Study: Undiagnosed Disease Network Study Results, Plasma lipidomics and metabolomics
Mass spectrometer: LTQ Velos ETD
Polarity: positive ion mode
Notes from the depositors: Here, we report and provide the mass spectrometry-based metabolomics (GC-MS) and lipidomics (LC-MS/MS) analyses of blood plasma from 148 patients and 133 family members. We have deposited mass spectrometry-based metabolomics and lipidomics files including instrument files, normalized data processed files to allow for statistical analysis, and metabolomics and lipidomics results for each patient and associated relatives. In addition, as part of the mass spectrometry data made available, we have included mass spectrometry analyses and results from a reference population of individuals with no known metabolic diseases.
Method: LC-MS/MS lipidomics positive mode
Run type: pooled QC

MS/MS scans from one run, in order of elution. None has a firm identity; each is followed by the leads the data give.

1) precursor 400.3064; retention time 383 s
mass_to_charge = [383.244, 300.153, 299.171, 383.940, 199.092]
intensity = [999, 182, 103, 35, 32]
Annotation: Tentative composition C22H42NO5+. This scan alone may not settle the call. Much of the strong signal is not assigned to this ion.

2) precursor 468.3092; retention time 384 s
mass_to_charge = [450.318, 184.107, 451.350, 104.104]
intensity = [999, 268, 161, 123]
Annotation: Tentative composition C22H47NO7P+. Much of the strong signal is not assigned to this ion.

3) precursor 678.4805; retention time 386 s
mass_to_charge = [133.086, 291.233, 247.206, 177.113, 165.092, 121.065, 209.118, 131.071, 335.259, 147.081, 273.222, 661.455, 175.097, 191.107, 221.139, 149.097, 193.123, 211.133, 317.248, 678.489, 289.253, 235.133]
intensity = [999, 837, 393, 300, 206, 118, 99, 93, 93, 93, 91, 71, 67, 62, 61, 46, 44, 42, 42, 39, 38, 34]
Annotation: [M+NH4]+ of C35H64O11; a weak lead is CCCCCCCCCc1ccc(OCCOCCOCCOCCOCCOCCOCCOCCOCCOCCO)cc1 or something close to it. Class: Phenol ethers. Confidence 0.53.
Structure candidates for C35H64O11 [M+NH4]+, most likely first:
  CCCCCCCCCc1ccc(OCCOCCOCCOCCOCCOCCOCCOCCOCCOCCO)cc1, p=0.34
  CC(C)CC(C)CC(C)c1ccc(OCCOCCOCCOCCOCCOCCOCCOCCOCCOCCO)cc1, p=0.06
  CCC(C)CCC(CC)c1ccc(OCCOCCOCCOCCOCCOCCOCCOCCOCCOCCO)cc1, p=0.06
  CCCCCCC(C)(C)c1ccc(OCCOCCOCCOCCOCCOCCOCCOCCOCCOCCO)cc1, p=0.04
  CC(C)CCCCCCc1ccc(OCCOCCOCCOCCOCCOCCOCCOCCOCCOCCO)cc1, p=0.03
  none of these, p=0.47
Annotated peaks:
  m/z 121.065 C8H9O+
  m/z 131.071 C6H11O3+
  m/z 133.086 C6H13O3+
  m/z 147.081 C10H11O+
  m/z 149.097 C10H13O+
  m/z 165.092 C10H13O2+
  m/z 175.097 C8H15O4+
  m/z 177.113 C8H17O4+
  m/z 191.107 C12H15O2+
  m/z 193.123 C12H17O2+
  m/z 209.118 C12H17O3+
  m/z 211.133 C12H19O3+
  m/z 221.139 C10H21O5+
  m/z 247.206 C17H27O+
  m/z 273.222 C19H29O+
  m/z 291.233 C19H31O2+
  m/z 317.248 C21H33O2+
  m/z 335.259 C21H35O3+
  m/z 661.455 C35H65O11+ loss of NH3

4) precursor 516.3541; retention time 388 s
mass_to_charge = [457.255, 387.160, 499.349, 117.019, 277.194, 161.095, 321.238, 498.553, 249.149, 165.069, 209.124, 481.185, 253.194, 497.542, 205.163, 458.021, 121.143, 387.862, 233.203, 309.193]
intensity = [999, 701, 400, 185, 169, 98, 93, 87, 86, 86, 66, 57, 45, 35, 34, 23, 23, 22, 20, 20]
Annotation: Ion formula C27H50NO8+; adduct and structure open. This scan alone may not settle the call. Much of the strong signal is not assigned to this ion.

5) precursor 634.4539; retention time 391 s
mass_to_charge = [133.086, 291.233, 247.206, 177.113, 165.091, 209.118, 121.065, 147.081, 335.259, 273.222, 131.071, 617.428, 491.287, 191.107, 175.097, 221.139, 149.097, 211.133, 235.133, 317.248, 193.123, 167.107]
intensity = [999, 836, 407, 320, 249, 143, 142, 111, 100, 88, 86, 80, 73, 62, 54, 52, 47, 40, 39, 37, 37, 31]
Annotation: [M+NH4]+ of C33H60O10; best candidate, uncertain: Nonoxynol-9, CCCCCCCCCc1ccc(OCCOCCOCCOCCOCCOCCOCCOCCOCCO)cc1. Class: Phenol ethers. Confidence 0.52.
Structure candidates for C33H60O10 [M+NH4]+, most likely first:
  Nonoxynol-9, CCCCCCCCCc1ccc(OCCOCCOCCOCCOCCOCCOCCOCCOCCO)cc1, p=0.52
  CCC(C)CCC(CC)c1ccc(OCCOCCOCCOCCOCCOCCOCCOCCOCCO)cc1, p=0.07
  CCC(C)CC(C)(CC)c1ccc(OCCOCCOCCOCCOCCOCCOCCOCCOCCO)cc1, p=0.06
  CCCCCCC(C)(C)c1ccc(OCCOCCOCCOCCOCCOCCOCCOCCOCCO)cc1, p=0.05
  none of these, p=0.30
Annotated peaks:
  m/z 121.065 C8H9O+
  m/z 131.071 C6H11O3+
  m/z 133.086 C6H13O3+
  m/z 147.081 C10H11O+
  m/z 149.097 C10H13O+
  m/z 165.091 C10H13O2+
  m/z 175.097 C8H15O4+
  m/z 177.113 C8H17O4+
  m/z 191.107 C12H15O2+
  m/z 209.118 C12H17O3+
  m/z 221.139 C10H21O5+
  m/z 247.206 C17H27O+
  m/z 273.222 C19H29O+
  m/z 291.233 C19H31O2+
  m/z 335.259 C21H35O3+
  m/z 491.287 C24H43O10+ loss of C9H21N
  m/z 617.428 C33H61O10+ loss of NH3

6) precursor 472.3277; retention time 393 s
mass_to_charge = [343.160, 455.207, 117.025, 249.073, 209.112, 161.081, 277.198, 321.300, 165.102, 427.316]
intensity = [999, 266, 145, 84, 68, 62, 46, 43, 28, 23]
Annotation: Ion formula C25H46NO7+; adduct and structure open. This scan alone may not settle the call.

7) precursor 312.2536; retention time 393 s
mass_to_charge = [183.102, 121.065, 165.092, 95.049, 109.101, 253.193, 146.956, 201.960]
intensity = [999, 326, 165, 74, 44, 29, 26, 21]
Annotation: Likely NP-40, CC(C)(C)CC(C)(C)c1ccc(OCCOCCO)cc1 (C18H30O3, [M+NH4]+). Confidence 0.76.
Structure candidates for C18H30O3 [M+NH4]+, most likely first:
  NP-40, CC(C)(C)CC(C)(C)c1ccc(OCCOCCO)cc1, p=0.76
  none of these, p=0.24
Annotated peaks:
  m/z 95.049 C6H7O+
  m/z 109.101 C8H13+
  m/z 121.065 C8H9O+ loss of C10H25NO2
  m/z 165.092 C10H13O2+ loss of C8H21NO
  m/z 183.102 C10H15O3+ (piece *c1ccc(OCCOCCO)cc1)

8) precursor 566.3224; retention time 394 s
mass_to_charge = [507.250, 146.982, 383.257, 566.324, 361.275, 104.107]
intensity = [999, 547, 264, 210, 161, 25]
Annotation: Likely the lipid LPC 20:4 (C28H50NO7P, [M+Na]+). Confidence 0.85.
Annotated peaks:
  m/z 146.982 C2H5NaO4P+
  m/z 361.275 C23H37O3+
  m/z 507.250 C25H41NaO7P+ loss of C3H9N
  m/z 566.324 C28H50NNaO7P+ precursor

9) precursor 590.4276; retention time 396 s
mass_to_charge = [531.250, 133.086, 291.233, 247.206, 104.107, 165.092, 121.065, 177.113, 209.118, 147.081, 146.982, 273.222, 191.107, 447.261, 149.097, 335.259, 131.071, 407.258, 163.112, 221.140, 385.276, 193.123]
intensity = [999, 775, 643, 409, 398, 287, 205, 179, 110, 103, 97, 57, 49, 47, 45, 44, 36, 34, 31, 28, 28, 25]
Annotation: Ion formula C31H60NO9+; adduct and structure open. Class: Phenol ethers. Confidence 0.98.
Annotated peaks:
  m/z 121.065 C8H9O+
  m/z 147.081 C10H11O+
  m/z 149.097 C10H13O+
  m/z 165.092 C10H13O2+
  m/z 191.107 C12H15O2+
  m/z 209.118 C12H17O3+
  m/z 247.206 C17H27O+
  m/z 273.222 C19H29O+
  m/z 291.233 C19H31O2+
  m/z 447.261 C22H39O9+ loss of C9H21N

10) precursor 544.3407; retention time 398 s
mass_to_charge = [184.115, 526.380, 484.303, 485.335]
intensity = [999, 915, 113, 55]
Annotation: Tentative composition C28H51NO7P+. This scan alone may not settle the call. Much of the strong signal is not assigned to this ion.

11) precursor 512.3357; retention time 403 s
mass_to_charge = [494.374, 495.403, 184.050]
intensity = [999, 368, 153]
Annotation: Ion formula C24H51NO8P+; adduct and structure open. This scan alone may not settle the call. Much of the strong signal is not assigned to this ion.

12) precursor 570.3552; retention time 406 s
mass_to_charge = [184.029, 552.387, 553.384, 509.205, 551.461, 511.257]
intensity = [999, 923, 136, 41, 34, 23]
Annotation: Tentative composition C30H53NO7P+. This scan alone may not settle the call. Much of the strong signal is not assigned to this ion.

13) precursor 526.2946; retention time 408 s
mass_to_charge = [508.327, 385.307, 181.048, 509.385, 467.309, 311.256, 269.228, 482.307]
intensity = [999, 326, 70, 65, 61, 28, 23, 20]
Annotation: Tentative composition C30H36N7O2+. This scan alone may not settle the call.

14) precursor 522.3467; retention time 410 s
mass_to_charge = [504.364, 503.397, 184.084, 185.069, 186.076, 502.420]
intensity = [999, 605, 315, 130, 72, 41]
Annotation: Ion formula C26H51NO7P+; adduct and structure open. What was isolated is the M+2 isotope of that ion.

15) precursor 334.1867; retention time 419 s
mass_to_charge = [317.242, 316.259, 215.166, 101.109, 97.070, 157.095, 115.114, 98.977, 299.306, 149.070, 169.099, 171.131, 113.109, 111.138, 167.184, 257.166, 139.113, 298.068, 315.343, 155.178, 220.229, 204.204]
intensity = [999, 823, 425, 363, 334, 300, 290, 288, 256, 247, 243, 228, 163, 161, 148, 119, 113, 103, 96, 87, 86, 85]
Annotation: Ion formula C15H28NO7+; adduct and structure open. This scan alone may not settle the call. Much of the strong signal is not assigned to this ion.
